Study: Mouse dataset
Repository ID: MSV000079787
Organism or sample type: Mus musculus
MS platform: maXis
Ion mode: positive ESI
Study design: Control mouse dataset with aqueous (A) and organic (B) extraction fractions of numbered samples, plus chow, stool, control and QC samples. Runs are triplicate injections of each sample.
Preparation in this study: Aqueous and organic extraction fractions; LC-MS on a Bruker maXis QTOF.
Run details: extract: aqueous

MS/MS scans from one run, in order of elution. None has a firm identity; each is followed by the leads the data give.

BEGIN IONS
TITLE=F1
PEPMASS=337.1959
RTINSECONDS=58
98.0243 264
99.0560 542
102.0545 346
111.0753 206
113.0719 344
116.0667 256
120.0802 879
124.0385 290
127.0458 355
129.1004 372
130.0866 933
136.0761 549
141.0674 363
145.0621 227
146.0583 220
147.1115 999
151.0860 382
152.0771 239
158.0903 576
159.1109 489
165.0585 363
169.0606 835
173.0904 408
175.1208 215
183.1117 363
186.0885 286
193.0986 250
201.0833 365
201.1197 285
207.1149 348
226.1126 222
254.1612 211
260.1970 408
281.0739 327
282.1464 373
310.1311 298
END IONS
Candidate ion formulas, none certain: C14H29N2O7+, score 0.10. Fragments with one fitting formula: 147.1115 C6H15N2O2+, 136.0761 C8H10NO+, 120.0802 C8H10N+, 113.0719 C5H9N2O+, 102.0545 C4H8NO2+, 99.0560 C4H7N2O+, 98.0243 C4H4NO2+. Commonly read as 136.0761 (tyrosine immonium), 120.0802 (phenylalanine immonium), though other structures fit.

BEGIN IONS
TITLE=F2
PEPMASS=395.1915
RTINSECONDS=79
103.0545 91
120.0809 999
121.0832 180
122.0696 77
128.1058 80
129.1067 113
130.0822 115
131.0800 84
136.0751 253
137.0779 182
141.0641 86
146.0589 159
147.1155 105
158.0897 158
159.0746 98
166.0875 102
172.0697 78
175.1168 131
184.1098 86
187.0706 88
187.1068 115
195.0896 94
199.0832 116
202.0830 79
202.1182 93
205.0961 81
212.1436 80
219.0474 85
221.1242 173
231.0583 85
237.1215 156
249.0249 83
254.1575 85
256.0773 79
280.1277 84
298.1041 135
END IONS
Fragments with one fitting formula: 120.0809 C8H10N+, 103.0545 C8H7+. Commonly read as 120.0809 (phenylalanine immonium), though other structures fit.

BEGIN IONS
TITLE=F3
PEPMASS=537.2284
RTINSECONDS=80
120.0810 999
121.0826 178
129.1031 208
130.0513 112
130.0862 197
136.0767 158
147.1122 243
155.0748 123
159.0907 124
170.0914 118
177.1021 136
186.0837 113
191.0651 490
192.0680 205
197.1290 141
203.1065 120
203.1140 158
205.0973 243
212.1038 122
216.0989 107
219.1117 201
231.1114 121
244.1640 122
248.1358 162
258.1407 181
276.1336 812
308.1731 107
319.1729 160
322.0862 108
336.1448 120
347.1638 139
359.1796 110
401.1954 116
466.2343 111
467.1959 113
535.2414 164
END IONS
Fragments with one fitting formula: 147.1122 C6H15N2O2+, 136.0767 C8H10NO+, 129.1031 C6H13N2O+, 120.0810 C8H10N+. Commonly read as 136.0767 (tyrosine immonium), 120.0810 (phenylalanine immonium), though other structures fit.
